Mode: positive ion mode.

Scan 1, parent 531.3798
(70.0653,100)(C4H8N+) (81.0700,10)(C6H9+)
(84.0809,13)(C5H10N+) (86.0601,20)(C4H8NO+)
(95.0493,9)(C6H7O+) (95.0854,9)(C7H11+)
(107.0493,13)(C7H7O+) (109.0649,17)(C7H9O+)
(188.1070,9)(C12H14NO+) (250.1806,19)(C15H24NO2+)
(282.2068,30)(C16H28NO3+) (304.1756,10)
(305.1839,10) (321.0904,14)
(335.1944,12) (352.2220,10)
(373.2462,32) (419.2544,13)(C23H35N2O5+)
Annotation: Tentative composition C31H51N2O5+. Confidence 0.61. RT 4.9 min.

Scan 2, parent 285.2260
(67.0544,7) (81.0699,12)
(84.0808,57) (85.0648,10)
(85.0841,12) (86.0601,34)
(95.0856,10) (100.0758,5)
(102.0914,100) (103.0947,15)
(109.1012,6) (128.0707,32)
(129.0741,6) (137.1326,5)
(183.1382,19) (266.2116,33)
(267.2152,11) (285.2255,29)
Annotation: Low-mass fragments fit 137.1326 C10H17+, 109.1012 C8H13+, 102.0914 C5H12NO+, 95.0856 C7H11+, 85.0648 C5H9O+, 84.0808 C5H10N+, 81.0699 C6H9+, 67.0544 C5H7+. Often a marker: 84.0808 (lysine or pipecolate immonium); isomers are possible. RT 4.9 min.

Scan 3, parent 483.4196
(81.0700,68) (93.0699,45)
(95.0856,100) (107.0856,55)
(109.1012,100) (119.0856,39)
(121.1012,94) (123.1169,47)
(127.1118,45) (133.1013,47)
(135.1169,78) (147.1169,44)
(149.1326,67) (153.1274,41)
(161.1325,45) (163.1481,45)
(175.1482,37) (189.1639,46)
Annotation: Low-mass fragments fit 163.1481 C12H19+, 161.1325 C12H17+, 153.1274 C10H17O+, 149.1326 C11H17+, 147.1169 C11H15+, 135.1169 C10H15+, 133.1013 C10H13+, 127.1118 C8H15O+, 123.1169 C9H15+, 121.1012 C9H13+, 119.0856 C9H11+, 109.1012 C8H13+, 107.0856 C8H11+, 95.0856 C7H11+, 93.0699 C7H9+, 81.0700 C6H9+. RT 4.9 min.

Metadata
Source given for the study: Alternaria
MS platform: Q Exactive
Extract: ethyl acetate
Material: fungal culture extract
Method: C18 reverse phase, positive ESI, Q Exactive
Time: 3 weeks
Data set: Chemical and Genetic Fungal Diversity
Tags: LCMS, ALTERNARIA
